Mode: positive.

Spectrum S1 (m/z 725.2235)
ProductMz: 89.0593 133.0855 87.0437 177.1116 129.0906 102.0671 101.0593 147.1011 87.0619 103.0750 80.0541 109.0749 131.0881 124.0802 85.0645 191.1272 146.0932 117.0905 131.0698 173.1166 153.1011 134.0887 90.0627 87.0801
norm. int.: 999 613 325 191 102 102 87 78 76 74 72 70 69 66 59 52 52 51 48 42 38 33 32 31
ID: Candidate ion formulas, none certain: C31H42NaO18+ (score 0.42, explains 81%). Low-mass fragments fit 147.1011 C7H15O3+, 133.0855 C6H13O3+, 129.0906 C7H13O2+, 117.0905 C6H13O2+, 103.0750 C5H11O2+, 101.0593 C5H9O2+, 89.0593 C4H9O2+, 87.0437 C4H7O2+, 85.0645 C5H9O+. tR 1900 s.

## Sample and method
Organism or sample type: Archangium primigenium
Mass spectrometer: Orbitrap Fusion
Method: Orbitrap Fusion
Title: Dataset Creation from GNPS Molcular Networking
Tags: Archangium
